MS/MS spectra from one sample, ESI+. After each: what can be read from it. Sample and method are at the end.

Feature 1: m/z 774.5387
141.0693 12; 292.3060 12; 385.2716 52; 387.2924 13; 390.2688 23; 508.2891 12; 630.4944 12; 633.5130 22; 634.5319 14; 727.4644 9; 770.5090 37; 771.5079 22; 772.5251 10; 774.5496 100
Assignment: Tentative composition C45H77NO7P+. A better scan would help confirm this. Elutes at 801 s.

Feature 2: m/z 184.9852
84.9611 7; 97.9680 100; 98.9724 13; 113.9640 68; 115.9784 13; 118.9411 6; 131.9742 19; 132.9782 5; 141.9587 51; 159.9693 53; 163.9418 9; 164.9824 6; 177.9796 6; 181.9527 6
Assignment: Reads as inorganic or metal-containing ion. Elutes at 900 s.

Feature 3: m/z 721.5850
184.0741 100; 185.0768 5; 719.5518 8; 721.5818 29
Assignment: Tentative composition C39H82N2O7P+. Elutes at 712 s.
Peak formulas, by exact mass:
184.0741 C5H15NO4P+
721.5818 precursor

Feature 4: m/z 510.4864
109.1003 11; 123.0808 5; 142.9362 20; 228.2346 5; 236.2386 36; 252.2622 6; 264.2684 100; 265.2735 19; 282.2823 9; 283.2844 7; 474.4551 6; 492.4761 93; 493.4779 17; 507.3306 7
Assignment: Tentatively the lipid Cer 32:1;O2 (C32H63NO3, [M+H]+). Elutes at 783 s.
Peak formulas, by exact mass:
109.1003 C8H13+
123.0808 C8H11O+
236.2386 C16H30N+
264.2684 C18H34N+
492.4761 C32H62NO2+

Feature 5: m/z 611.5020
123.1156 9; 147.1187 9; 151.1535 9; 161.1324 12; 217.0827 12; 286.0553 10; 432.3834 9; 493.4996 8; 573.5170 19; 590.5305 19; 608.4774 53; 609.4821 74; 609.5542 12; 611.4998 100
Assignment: Tentative composition C40H67O4+. A better scan would help confirm this. Elutes at 805 s.

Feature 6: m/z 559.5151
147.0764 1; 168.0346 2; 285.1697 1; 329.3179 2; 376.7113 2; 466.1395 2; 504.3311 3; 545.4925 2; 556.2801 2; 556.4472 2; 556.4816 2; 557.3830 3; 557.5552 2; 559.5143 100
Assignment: Tentative composition C34H68N2NaO2+. This ion alone may not settle the call. Elutes at 866 s.

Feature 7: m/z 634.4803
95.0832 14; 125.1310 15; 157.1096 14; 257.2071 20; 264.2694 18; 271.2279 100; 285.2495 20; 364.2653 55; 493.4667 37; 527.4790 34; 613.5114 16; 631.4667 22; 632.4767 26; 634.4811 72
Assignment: Tentative composition C34H69NO7P+. Elutes at 779 s.

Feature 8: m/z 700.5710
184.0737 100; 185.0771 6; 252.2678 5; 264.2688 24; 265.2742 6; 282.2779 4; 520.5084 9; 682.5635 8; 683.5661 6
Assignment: No formula scored well. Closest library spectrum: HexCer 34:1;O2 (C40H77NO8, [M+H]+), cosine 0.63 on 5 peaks; too weak to name it. Elutes at 758 s.

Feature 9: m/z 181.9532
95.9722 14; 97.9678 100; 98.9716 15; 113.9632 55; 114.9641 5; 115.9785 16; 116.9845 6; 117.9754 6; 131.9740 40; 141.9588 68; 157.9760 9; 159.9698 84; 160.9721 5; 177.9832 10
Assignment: Reads as inorganic or metal-containing ion. Elutes at 899 s.

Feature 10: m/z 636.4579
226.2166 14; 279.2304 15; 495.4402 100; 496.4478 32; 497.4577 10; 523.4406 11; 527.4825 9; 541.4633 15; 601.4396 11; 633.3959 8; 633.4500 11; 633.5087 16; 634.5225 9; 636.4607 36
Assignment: C33H67NO8P+; most likely C33H66NO8P as [M+H]+. No structure assigned. Class: Glycerophospholipids. Elutes at 720 s.
Peak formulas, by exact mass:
226.2166 C14H28NO+
279.2304 C18H31O2+
495.4402 C31H59O4+
497.4577 C31H61O4+
636.4607 precursor

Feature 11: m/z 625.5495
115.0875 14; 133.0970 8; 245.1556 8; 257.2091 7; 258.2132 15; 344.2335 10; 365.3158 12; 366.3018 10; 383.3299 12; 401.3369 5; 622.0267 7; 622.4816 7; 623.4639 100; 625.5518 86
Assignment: Tentative composition C37H73N2O5+. A better scan would help confirm this. Elutes at 739 s.

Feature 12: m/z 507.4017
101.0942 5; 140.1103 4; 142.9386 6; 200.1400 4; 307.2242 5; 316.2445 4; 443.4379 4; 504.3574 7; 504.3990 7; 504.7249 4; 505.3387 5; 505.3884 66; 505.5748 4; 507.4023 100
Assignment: Tentative composition C31H55O5+. A better scan would help confirm this. Elutes at 729 s.

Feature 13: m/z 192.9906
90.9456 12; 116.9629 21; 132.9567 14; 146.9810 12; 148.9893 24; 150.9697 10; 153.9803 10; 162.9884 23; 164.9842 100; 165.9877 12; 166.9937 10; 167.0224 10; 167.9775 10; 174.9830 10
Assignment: Formula candidates: C4H5N2O5S+ (43% of fragment height). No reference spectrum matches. Elutes at 900 s.

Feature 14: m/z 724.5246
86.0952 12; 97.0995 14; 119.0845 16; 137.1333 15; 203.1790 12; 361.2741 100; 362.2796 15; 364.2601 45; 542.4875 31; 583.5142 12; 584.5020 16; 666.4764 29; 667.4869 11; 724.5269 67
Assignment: Tentative composition C41H75NO7P+. Elutes at 827 s.
Peak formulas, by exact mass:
86.0952 C5H12N+
119.0845 C9H11+
137.1333 C10H17+
203.1790 C15H23+
361.2741 C23H37O3+
364.2601 C18H39NO4P+
584.5020 C38H66NO3+
724.5269 precursor

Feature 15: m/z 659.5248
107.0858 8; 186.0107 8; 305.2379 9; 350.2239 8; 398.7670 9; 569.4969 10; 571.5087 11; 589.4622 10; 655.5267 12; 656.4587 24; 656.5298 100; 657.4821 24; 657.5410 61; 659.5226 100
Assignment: By mass alone: 107.0858 C8H11+. No formula scored well. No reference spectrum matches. Elutes at 825 s.

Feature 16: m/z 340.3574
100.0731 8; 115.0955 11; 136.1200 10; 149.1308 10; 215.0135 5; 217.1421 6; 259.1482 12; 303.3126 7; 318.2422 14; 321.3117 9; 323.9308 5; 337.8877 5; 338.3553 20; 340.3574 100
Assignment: Tentative composition C22H46NO+. A better scan would help confirm this. Elutes at 744 s.

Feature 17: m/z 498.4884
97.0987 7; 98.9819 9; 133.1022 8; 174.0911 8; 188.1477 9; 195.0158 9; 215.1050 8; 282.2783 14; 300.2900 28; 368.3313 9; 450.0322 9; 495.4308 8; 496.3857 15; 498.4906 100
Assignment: Tentative composition C31H64NO3+. A better scan would help confirm this. Elutes at 709 s.

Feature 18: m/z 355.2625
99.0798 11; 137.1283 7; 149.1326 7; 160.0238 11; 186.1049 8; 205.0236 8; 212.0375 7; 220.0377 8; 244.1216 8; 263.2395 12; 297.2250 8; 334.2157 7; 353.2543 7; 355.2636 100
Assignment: Tentative composition C24H35O2+. A better scan would help confirm this. Elutes at 696 s.

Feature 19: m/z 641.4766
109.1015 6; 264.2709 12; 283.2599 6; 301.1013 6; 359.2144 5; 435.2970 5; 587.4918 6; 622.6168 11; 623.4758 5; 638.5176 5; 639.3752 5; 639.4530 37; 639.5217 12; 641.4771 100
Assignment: Tentative composition C40H65O6+. A better scan would help confirm this. Elutes at 725 s.

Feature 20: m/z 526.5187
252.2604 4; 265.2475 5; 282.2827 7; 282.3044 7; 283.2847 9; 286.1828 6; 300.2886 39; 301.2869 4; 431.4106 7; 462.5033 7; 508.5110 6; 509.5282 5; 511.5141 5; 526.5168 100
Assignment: Tentative composition C33H68NO3+. Elutes at 822 s.

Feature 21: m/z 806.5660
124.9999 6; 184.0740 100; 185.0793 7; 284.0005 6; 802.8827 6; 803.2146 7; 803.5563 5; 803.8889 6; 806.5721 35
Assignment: Likely the lipid PC 38:6 (C46H80NO8P, [M+H]+). Elutes at 782 s.
Peak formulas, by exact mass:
124.9999 C2H6O4P+
184.0740 C5H15NO4P+
806.5721 precursor

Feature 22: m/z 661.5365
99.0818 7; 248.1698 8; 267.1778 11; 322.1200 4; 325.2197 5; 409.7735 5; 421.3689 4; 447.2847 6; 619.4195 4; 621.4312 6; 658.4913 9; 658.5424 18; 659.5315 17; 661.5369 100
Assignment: By mass alone: 99.0818 C6H11O+. No formula scored well. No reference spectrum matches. Elutes at 851 s.

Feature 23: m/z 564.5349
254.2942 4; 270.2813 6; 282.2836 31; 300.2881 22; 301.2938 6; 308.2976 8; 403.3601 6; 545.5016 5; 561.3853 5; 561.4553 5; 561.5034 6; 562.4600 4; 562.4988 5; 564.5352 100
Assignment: Tentative composition C36H70NO3+. Elutes at 773 s.

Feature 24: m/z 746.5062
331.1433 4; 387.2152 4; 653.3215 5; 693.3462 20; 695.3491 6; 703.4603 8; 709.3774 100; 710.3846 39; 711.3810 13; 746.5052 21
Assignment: Tentative composition C41H74NNaO7P+. A better scan would help confirm this. Much of the strong signal is not assigned to this ion. Elutes at 835 s.

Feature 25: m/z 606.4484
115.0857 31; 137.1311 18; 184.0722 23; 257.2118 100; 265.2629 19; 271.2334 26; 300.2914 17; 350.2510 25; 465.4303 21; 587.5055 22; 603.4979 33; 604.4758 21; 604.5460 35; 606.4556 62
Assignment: Precursor loses C2H8NO4P to 465.4303. By mass alone: 115.0857 C5H11N2O+. No formula scored well. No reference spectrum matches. Elutes at 712 s.

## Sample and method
Source: Mus musculus
Instrument: maXis
Genotype: Iga knockout
Treatment: high-fat diet
Strain: C57Bl/6
Time: 11 months
Antibiotics: none
Health: obese no IgA
Material: feces
Extract: ethanol-water (9:1)
Method: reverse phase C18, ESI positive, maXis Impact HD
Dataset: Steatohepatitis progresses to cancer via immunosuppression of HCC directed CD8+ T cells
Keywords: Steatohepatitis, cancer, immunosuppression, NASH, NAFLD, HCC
